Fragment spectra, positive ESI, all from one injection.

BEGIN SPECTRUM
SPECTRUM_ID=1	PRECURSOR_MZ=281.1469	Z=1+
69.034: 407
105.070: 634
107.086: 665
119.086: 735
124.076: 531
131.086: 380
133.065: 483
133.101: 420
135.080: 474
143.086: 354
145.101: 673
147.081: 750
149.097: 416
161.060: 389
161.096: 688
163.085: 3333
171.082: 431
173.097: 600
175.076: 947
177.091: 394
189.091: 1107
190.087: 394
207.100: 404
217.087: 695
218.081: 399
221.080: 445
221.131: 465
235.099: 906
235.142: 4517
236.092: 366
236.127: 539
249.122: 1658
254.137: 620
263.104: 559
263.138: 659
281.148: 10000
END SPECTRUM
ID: Ion C12H22N2NaO4+, likely [M+Na]+ of C12H22N2O4; structure open. Another ion of the same compound would help confirm this. (p = 0.73). Elutes at 150 s.
Assigned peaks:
- 281.148 precursor
- 263.138 C12H20N2NaO3+ (H2O lost)
- 254.137 C11H21NNaO4+ (HCN lost)
- 249.122 C11H18N2NaO3+ (CH4O lost)
- 236.127 C11H19NNaO3+ (CH3NO lost)
- 235.142 C11H20N2NaO2+ (CH2O2 lost)
- 221.080 C10H14NaO4+ (C2H8N2 lost)
- 207.100 C10H16NaO3+ (C2H6N2O lost)
- 190.087 C11H12NO2+ (CH10NNaO2 lost)
- 189.091 C12H13O2+ (H9N2NaO2 lost)
- 177.091 C11H13O2+
- 175.076 C11H11O2+
- 163.085 C7H12N2NaO+
- 161.096 C11H13O+
- 161.060 C10H9O2+
- 149.097 C10H13O+
- 147.081 C10H11O+
- 145.101 C11H13+
- 143.086 C11H11+
- 135.080 C9H11O+
- 133.101 C10H13+
- 133.065 C9H9O+
- 131.086 C10H11+
- 124.076 C7H10NO+
- 119.086 C9H11+
- 107.086 C8H11+
- 105.070 C8H9+
- 69.034 C4H5O+

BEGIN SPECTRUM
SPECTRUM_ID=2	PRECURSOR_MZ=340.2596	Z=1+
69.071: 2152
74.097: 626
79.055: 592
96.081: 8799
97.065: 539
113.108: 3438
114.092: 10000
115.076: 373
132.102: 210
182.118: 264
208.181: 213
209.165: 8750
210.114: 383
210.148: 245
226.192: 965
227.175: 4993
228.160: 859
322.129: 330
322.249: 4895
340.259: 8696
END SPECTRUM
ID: [M+H]+ of C18H33N3O3, probably O=C1CCCCCNC(=O)CCCCCNC(=O)CCCCCN1. (p = 0.75). Elutes at 153 s.
Assigned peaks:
- 340.259 precursor
- 322.249 C18H32N3O2+ (H2O lost)
- 228.160 C12H22NO3+
- 227.175 C12H23N2O2+
- 226.192 C12H24N3O+
- 209.165 C12H21N2O+
- 114.092 C6H12NO+
- 113.108 C6H13N2+
- 97.065 C6H9O+
- 96.081 C6H10N+
- 79.055 C6H7+
- 74.097 C4H12N+
- 69.071 C5H9+
Chance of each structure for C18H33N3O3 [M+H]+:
- O=C1CCCCCNC(=O)CCCCCNC(=O)CCCCCN1 (75%)
- not listed (25%)

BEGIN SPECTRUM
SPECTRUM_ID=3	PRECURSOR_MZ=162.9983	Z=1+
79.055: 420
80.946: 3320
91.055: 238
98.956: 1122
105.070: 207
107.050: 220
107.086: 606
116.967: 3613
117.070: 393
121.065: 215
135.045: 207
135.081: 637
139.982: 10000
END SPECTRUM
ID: Likely inorganic or metal-containing ion. A better scan would help confirm this. (p = 0.78). Elutes at 148 s.

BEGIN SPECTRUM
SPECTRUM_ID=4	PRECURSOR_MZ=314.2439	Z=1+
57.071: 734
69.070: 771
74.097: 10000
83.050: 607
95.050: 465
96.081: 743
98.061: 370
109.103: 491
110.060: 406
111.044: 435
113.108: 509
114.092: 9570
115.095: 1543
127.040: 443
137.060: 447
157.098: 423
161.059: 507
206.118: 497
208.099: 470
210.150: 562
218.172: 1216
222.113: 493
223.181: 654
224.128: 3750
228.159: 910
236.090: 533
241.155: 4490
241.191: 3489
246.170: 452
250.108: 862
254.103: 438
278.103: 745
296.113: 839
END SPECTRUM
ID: Ion formula probably C16H32N3O3+. (p = 0.55). Elutes at 150 s.
Assigned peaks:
- 241.155 C12H21N2O3+ (C4H11N lost)
- 228.159 C12H22NO3+ (C4H10N2 lost)
- 223.181 C13H23N2O+ (C3H9NO2 lost)
- 210.150 C12H20NO2+
- 157.098 C7H13N2O2+
- 137.060 C8H9O2+
- 127.040 C6H7O3+
- 114.092 C6H12NO+
- 113.108 C6H13N2+
- 111.044 C6H7O2+
- 110.060 C6H8NO+
- 96.081 C6H10N+
- 95.050 C6H7O+
- 83.050 C5H7O+
- 74.097 C4H12N+
- 69.070 C5H9+
- 57.071 C4H9+

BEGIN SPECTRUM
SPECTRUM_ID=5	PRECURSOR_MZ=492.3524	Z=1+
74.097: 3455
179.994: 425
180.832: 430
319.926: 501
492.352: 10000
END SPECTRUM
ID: Ion C24H47N5NaO4+, likely [M+Na]+ of C24H47N5O4; structure open. Another ion of the same compound would help confirm this. (p = 0.77). Elutes at 146 s.
Assigned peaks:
- 492.352 precursor
- 74.097 C4H12N+

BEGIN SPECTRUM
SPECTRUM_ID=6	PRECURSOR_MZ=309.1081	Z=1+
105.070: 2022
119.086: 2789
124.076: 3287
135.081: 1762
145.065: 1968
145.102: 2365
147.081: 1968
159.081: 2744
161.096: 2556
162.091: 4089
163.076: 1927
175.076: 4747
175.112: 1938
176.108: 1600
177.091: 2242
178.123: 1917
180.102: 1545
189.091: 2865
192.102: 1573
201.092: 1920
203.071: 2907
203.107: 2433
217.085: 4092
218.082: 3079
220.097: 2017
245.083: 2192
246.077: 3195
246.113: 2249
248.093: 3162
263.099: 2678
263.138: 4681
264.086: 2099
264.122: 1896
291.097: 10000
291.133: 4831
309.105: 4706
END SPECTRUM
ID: Ion C14H17N2O6+, likely [M+H]+ of C14H16N2O6; structure open. A better scan would help confirm this. (p = 0.72). Elutes at 147 s.
Assigned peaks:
- 248.093 C13H14NO4+ (CH3NO2 lost)
- 246.077 C13H12NO4+ (CH5NO2 lost)
- 220.097 C12H14NO3+ (C2H3NO3 lost)
- 218.082 C12H12NO3+ (C2H5NO3 lost)
- 203.107 C13H15O2+
- 203.071 C12H11O3+
- 201.092 C13H13O2+
- 189.091 C12H13O2+
- 180.102 C10H14NO2+
- 178.123 C11H16NO+
- 177.091 C11H13O2+
- 176.108 C11H14NO+
- 175.112 C12H15O+
- 175.076 C11H11O2+
- 163.076 C10H11O2+
- 162.091 C10H12NO+
- 161.096 C11H13O+
- 159.081 C11H11O+
- 147.081 C10H11O+
- 145.102 C11H13+
- 145.065 C10H9O+
- 135.081 C9H11O+
- 124.076 C7H10NO+
- 119.086 C9H11+
- 105.070 C8H9+

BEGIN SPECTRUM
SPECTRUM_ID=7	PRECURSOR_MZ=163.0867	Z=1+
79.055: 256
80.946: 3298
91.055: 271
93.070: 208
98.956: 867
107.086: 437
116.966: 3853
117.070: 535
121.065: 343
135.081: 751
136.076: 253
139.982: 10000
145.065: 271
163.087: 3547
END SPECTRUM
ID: Ion formula probably C9H11N2O+. Some main peaks are unassigned, so the spectrum may be mixed. Elutes at 144 s.

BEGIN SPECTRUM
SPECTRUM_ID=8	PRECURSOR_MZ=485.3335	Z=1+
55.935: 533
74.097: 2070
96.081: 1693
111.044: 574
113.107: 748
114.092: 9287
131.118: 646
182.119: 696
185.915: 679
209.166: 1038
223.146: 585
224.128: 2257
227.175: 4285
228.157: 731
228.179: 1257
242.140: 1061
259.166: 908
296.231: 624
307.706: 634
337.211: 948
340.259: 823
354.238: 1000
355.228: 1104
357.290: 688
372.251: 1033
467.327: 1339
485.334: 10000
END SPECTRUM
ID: Ion C24H45N4O6+, likely [M+H]+ of C24H44N4O6; structure open. (p = 0.83). Elutes at 145 s.
Assigned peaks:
- 485.334 precursor
- 372.251 C18H34N3O5+
- 340.259 C18H34N3O3+
- 259.166 C12H23N2O4+
- 242.140 C12H20NO4+
- 227.175 C12H23N2O2+
- 224.128 C12H18NO3+
- 209.166 C12H21N2O+
- 182.119 C10H16NO2+
- 131.118 C6H15N2O+
- 114.092 C6H12NO+
- 113.107 C6H13N2+
- 111.044 C6H7O2+
- 96.081 C6H10N+
- 74.097 C4H12N+

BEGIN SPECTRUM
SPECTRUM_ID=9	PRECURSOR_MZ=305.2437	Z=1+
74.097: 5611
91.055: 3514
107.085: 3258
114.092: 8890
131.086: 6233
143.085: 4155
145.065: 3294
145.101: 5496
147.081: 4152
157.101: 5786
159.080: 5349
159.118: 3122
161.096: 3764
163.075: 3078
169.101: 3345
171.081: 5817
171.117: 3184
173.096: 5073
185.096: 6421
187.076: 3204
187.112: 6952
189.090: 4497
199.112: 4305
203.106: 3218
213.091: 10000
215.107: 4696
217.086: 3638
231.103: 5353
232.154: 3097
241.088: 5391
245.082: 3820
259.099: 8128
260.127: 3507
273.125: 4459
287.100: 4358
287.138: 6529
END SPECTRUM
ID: Ion formula probably C15H33N2O4+. A better scan would help confirm this. Elutes at 149 s.

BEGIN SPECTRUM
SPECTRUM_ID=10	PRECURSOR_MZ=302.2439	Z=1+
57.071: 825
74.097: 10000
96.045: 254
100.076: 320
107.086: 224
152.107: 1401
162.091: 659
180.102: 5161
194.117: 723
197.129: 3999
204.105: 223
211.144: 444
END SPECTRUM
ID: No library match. Formula: undetermined. By mass alone: 152.107 C9H14NO+, 74.097 C4H12N+, 57.071 C4H9+. Elutes at 145 s.

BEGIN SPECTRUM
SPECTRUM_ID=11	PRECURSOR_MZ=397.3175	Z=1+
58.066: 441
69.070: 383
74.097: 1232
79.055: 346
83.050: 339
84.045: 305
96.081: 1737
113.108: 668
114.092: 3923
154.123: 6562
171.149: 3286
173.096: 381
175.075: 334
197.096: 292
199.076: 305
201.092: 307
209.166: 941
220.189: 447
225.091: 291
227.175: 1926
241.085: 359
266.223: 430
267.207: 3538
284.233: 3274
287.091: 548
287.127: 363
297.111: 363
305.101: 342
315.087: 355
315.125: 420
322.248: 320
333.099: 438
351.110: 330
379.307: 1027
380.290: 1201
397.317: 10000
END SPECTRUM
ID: Ion C21H41N4O3+, likely [M+H]+ of C21H40N4O3; structure open. (p = 0.89). Elutes at 153 s.
Assigned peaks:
- 397.317 precursor
- 379.307 C21H39N4O2+ (H2O lost)
- 267.207 C15H27N2O2+
- 266.223 C15H28N3O+
- 227.175 C12H23N2O2+
- 209.166 C12H21N2O+
- 201.092 C13H13O2+
- 199.076 C13H11O2+
- 197.096 C14H13O+
- 173.096 C12H13O+
- 171.149 C9H19N2O+
- 154.123 C9H16NO+
- 114.092 C6H12NO+
- 113.108 C6H13N2+
- 96.081 C6H10N+
- 84.045 C4H6NO+
- 83.050 C5H7O+
- 79.055 C6H7+
- 74.097 C4H12N+
- 69.070 C5H9+
- 58.066 C3H8N+

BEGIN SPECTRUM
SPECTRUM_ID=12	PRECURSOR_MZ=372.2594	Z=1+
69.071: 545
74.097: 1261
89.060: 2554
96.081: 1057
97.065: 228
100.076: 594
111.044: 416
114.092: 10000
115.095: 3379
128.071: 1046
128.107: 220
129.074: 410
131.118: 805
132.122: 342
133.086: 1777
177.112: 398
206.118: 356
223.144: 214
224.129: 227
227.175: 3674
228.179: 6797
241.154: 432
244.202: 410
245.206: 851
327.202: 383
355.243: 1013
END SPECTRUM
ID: Ion formula C16H38NO8+; adduct and structure open. Likely class: Organooxygen compounds. A better scan would help confirm this. (p = 0.97). Elutes at 152 s.
Assigned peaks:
- 133.086 C6H13O3+
- 111.044 C6H7O2+
- 89.060 C4H9O2+
- 69.071 C5H9+

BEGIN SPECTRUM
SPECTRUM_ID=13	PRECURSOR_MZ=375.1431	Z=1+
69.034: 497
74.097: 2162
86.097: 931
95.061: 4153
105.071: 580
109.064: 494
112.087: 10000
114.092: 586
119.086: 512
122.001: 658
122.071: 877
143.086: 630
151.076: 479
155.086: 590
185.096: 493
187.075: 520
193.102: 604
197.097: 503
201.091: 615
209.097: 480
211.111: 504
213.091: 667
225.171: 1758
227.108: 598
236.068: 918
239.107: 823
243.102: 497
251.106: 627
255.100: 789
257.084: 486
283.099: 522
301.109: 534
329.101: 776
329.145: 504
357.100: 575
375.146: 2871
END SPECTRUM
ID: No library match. Formula: undetermined. By mass alone: 155.086 C12H11+, 143.086 C11H11+, 122.071 C6H8N3+, 119.086 C9H11+, 114.092 C6H12NO+, 112.087 C5H10N3+, 105.071 C8H9+, 95.061 C5H7N2+, 86.097 C5H12N+, 74.097 C4H12N+. Elutes at 145 s.

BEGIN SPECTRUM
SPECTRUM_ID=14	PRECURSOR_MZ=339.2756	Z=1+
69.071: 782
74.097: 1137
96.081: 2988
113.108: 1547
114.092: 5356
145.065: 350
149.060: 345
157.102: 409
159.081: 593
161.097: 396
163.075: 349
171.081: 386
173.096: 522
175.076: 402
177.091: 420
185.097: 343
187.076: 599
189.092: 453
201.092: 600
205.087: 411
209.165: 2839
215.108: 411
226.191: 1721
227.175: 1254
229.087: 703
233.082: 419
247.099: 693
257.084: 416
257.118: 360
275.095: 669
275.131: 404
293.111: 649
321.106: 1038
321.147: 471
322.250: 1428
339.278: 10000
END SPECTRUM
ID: Ion formula probably C18H35N4O2+. (p = 0.84). Elutes at 144 s.
Assigned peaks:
- 339.278 precursor
- 322.250 C18H32N3O2+ (NH3 lost)
- 209.165 C12H21N2O+
- 185.097 C13H13O+
- 177.091 C11H13O2+
- 175.076 C11H11O2+
- 173.096 C12H13O+
- 171.081 C12H11O+
- 163.075 C10H11O2+
- 161.097 C11H13O+
- 159.081 C11H11O+
- 157.102 C12H13+
- 149.060 C9H9O2+
- 145.065 C10H9O+
- 114.092 C6H12NO+
- 113.108 C6H13N2+
- 96.081 C6H10N+
- 74.097 C4H12N+
- 69.071 C5H9+

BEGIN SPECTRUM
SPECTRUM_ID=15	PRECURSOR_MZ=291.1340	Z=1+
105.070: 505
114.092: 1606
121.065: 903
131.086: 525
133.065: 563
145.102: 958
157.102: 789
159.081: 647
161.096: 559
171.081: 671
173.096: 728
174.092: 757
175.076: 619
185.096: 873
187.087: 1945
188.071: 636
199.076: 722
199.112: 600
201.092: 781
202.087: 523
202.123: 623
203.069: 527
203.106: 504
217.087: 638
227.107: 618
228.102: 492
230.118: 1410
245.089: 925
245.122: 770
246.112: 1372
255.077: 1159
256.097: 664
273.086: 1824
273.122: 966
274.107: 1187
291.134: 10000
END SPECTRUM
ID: Ion formula probably C15H19N2O4+. (p = 0.65). Elutes at 154 s.
Assigned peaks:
- 291.134 precursor
- 256.097 C15H14NO3+ (H2O + NH3 lost)
- 246.112 C14H16NO3+ (CH3NO lost)
- 230.118 C14H16NO2+ (CH3NO2 lost)
- 217.087 C13H13O3+ (C2H6N2O lost)
- 202.123 C13H16NO+ (C2H3NO3 lost)
- 202.087 C12H12NO2+ (C3H7NO2 lost)
- 201.092 C13H13O2+ (C2H6N2O2 lost)
- 199.112 C14H15O+ (CH4N2O3 lost)
- 199.076 C13H11O2+ (C2H8N2O2 lost)
- 188.071 C11H10NO2+
- 187.087 C11H11N2O+
- 185.096 C13H13O+
- 175.076 C11H11O2+
- 174.092 C11H12NO+
- 173.096 C12H13O+
- 171.081 C12H11O+
- 161.096 C11H13O+
- 159.081 C11H11O+
- 157.102 C12H13+
- 145.102 C11H13+
- 133.065 C9H9O+
- 131.086 C10H11+
- 121.065 C8H9O+
- 114.092 C6H12NO+
- 105.070 C8H9+

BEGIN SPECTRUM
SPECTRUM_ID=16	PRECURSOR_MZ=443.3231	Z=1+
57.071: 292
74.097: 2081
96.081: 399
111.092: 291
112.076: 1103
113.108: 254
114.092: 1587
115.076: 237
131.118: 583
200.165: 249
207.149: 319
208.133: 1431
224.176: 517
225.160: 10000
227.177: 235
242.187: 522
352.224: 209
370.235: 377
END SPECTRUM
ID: Ion C22H43N4O5+, likely [M+H]+ of C22H42N4O5; structure open. A better scan would help confirm this. (p = 0.89). Elutes at 152 s.
Assigned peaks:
- 242.187 C12H24N3O2+
- 225.160 C12H21N2O2+
- 224.176 C12H22N3O+
- 208.133 C12H18NO2+
- 131.118 C6H15N2O+
- 114.092 C6H12NO+
- 112.076 C6H10NO+
- 74.097 C4H12N+
Chance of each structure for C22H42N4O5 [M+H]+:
- NCCCCCCNC(=O)CCCCC(=O)NCCCCCCNC(=O)CCC(=O)O (in silico) (13%)
- not listed (87%)

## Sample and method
Source given for the study: environmental samples
Instrument: Q Exactive HF
Preparation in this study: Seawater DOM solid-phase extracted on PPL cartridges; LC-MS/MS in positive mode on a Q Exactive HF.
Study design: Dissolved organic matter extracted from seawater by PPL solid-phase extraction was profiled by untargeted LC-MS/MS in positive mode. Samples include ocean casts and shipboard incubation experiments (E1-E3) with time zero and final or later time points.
Run details: material: seawater dissolved organic matter; method: LC-MS/MS positive mode, Q Exactive HF; setting: incubation experiment E2; extract: PPL solid-phase extraction
Project: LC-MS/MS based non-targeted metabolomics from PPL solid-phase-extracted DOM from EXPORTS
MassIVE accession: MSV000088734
